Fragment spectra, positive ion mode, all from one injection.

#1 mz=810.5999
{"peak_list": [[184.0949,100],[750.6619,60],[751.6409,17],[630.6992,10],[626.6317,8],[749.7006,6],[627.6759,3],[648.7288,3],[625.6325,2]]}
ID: Ion formula probably C46H85NO8P+. This scan alone may not settle the call. It comes off at 1272 s.

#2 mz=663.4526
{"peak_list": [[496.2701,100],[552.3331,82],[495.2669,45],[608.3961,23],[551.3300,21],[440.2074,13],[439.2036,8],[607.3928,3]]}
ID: [M+H]+ of C42H63O4P, probably Tris(2,4-di-tert-butylphenyl)phosphate, CC(C)(C)c1ccc(OP(=O)(Oc2ccc(C(C)(C)C)cc2C(C)(C)C)Oc2ccc(C(C)(C)C)cc2C(C)(C)C)c(C(C)(C)C)c1. It comes off at 1280 s.

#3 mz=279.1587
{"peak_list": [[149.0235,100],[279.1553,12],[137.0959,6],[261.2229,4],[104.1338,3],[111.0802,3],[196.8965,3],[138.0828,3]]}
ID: Tentatively Dibutyl phthalate, CCCCOC(=O)c1ccccc1C(=O)OCCCC or a related isomer (C16H22O4, [M+H]+). Likely class: Benzene and substituted derivatives. It comes off at 1288 s.
Structure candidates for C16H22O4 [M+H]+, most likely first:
Dibutyl phthalate, CCCCOC(=O)c1ccccc1C(=O)OCCCC, p=0.51
Diisobutyl phthalate, CC(C)COC(=O)c1ccccc1C(=O)OCC(C)C, p=0.07
MEHP, CCCCC(CC)COC(=O)c1ccccc1C(=O)O, p=0.05
not listed, p=0.37
Fragment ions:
149.0235 = C8H5O3+
137.0959 = C9H13O+

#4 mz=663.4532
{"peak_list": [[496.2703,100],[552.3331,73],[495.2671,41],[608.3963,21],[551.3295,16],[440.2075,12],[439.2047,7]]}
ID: [M+H]+ of C42H63O4P, probably Tris(2,4-di-tert-butylphenyl)phosphate, CC(C)(C)c1ccc(OP(=O)(Oc2ccc(C(C)(C)C)cc2C(C)(C)C)Oc2ccc(C(C)(C)C)cc2C(C)(C)C)c(C(C)(C)C)c1. It comes off at 1289 s.

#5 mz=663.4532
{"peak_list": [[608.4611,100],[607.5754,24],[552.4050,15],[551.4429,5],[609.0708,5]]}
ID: The ion is C42H64O4P+. This scan alone may not settle the call. Much of the strong signal is not assigned to this ion. It comes off at 1289 s.

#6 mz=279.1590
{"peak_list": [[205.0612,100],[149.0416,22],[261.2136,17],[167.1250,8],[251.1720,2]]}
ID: Ion formula probably C16H23O4+. This scan alone may not settle the call. Much of the strong signal is not assigned to this ion. It comes off at 1300 s.

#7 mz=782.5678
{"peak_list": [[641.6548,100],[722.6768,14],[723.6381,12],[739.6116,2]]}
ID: Ion formula probably C44H81NO8P+. Much of the strong signal is not assigned to this ion. It comes off at 1309 s.

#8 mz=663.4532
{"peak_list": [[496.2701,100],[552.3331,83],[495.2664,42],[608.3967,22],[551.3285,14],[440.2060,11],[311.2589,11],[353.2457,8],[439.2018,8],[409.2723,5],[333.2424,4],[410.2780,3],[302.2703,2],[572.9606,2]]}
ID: [M+H]+ of C42H63O4P, probably Tris(2,4-di-tert-butylphenyl)phosphate, CC(C)(C)c1ccc(OP(=O)(Oc2ccc(C(C)(C)C)cc2C(C)(C)C)Oc2ccc(C(C)(C)C)cc2C(C)(C)C)c(C(C)(C)C)c1. It comes off at 1309 s.

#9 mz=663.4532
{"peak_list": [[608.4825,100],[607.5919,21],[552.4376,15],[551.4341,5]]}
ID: The ion is C42H64O4P+. This scan alone may not settle the call. It comes off at 1309 s.

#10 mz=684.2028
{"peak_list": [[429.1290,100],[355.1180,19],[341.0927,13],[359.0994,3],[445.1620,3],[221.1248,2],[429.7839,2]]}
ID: Likely siloxane background ion. This scan alone may not settle the call. It comes off at 1313 s.

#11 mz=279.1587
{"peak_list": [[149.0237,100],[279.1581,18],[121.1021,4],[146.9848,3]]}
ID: C16H23O4+; most likely C16H22O4 as [M+H]+. No structure assigned. Likely class: Benzene and substituted derivatives. It comes off at 1323 s.
Structure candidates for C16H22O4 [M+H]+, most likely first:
Dibutyl phthalate, CCCCOC(=O)c1ccccc1C(=O)OCCCC, p=0.27
Diisobutyl phthalate, CC(C)COC(=O)c1ccccc1C(=O)OCC(C)C, p=0.05
Octyl hydrogen phthalate, CCCCCCCCOC(=O)c1ccccc1C(=O)O, p=0.05
not listed, p=0.63
Fragment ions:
279.1581 = precursor
149.0237 = C8H5O3+
121.1021 = C9H13+

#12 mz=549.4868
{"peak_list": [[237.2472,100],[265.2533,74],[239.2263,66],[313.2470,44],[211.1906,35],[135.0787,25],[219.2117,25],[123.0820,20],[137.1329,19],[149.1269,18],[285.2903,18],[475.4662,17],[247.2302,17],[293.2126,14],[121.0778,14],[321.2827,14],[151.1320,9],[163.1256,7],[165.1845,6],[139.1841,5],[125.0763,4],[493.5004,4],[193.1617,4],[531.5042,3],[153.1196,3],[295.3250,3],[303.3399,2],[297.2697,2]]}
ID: Ion formula probably C35H65O4+. It comes off at 1335 s.

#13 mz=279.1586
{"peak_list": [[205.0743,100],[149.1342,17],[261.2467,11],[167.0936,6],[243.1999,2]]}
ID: The ion is C16H23O4+. This scan alone may not settle the call. Much of the strong signal is not assigned to this ion. It comes off at 1335 s.

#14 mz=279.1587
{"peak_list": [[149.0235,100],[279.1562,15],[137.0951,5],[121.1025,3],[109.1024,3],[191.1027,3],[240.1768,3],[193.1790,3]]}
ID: C16H23O4+; most likely C16H22O4 as [M+H]+. No structure assigned. Likely class: Benzene and substituted derivatives. This scan alone may not settle the call. It comes off at 1348 s.
Structure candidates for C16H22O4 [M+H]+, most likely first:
Dibutyl phthalate, CCCCOC(=O)c1ccccc1C(=O)OCCCC, p=0.27
Diisobutyl phthalate, CC(C)COC(=O)c1ccccc1C(=O)OCC(C)C, p=0.06
Octyl hydrogen phthalate, CCCCCCCCOC(=O)c1ccccc1C(=O)O, p=0.06
not listed, p=0.61
Fragment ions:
279.1562 = precursor
149.0235 = C8H5O3+

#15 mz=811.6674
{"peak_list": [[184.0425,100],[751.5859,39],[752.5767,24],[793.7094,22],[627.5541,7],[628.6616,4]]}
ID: Ion formula probably C47H92N2O6P+. This scan alone may not settle the call. It comes off at 1349 s.

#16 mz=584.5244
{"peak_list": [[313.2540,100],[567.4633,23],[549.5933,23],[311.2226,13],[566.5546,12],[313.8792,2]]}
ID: C35H70NO5+; most likely C35H66O5 as [M+NH4]+. No structure assigned. This scan alone may not settle the call. It comes off at 1350 s.
Fragment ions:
313.2540 = C22H33O+
311.2226 = C18H31O4+

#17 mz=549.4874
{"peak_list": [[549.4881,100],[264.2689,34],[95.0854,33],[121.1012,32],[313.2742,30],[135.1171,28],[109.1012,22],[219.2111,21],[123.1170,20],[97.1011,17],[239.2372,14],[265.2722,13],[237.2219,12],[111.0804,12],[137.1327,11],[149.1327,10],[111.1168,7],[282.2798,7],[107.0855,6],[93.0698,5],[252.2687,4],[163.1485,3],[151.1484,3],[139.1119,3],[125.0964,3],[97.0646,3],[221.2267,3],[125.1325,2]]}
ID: The ion is C35H65O4+. It comes off at 1352 s.
Fragment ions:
549.4881 = precursor
313.2742 = C19H37O3+
239.2372 = C16H31O+
237.2219 = C16H29O+
221.2267 = C16H29+
219.2111 = C16H27+
163.1485 = C12H19+
151.1484 = C11H19+
149.1327 = C11H17+
139.1119 = C9H15O+
137.1327 = C10H17+
135.1171 = C10H15+
125.1325 = C9H17+
125.0964 = C8H13O+
123.1170 = C9H15+
121.1012 = C9H13+
111.1168 = C8H15+
111.0804 = C7H11O+
109.1012 = C8H13+
107.0855 = C8H11+
97.1011 = C7H13+
97.0646 = C6H9O+
95.0854 = C7H11+
93.0698 = C7H9+

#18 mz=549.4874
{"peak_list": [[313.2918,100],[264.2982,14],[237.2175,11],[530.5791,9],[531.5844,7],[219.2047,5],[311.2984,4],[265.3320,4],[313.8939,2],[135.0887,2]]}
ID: The ion is C35H65O4+. This scan alone may not settle the call. Much of the strong signal is not assigned to this ion. It comes off at 1352 s.

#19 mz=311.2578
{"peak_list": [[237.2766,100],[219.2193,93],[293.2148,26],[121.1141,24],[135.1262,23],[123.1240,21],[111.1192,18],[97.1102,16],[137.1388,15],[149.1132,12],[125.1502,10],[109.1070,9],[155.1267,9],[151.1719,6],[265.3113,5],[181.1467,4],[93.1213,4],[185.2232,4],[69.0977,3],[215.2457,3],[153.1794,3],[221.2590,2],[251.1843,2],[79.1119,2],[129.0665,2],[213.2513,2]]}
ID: The ion is C19H35O3+. This scan alone may not settle the call. Much of the strong signal is not assigned to this ion. It comes off at 1357 s.

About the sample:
Organism or sample type: Homo sapiens
MS platform: LTQ Orbitrap Velos
Extract: chloroform/methanol lipid phase (MPLEx)
Treatment: mock infection (no virus)
Material: hepatocarcinoma cell line cells
Method: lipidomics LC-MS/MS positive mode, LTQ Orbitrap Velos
Time: 24 h
Study: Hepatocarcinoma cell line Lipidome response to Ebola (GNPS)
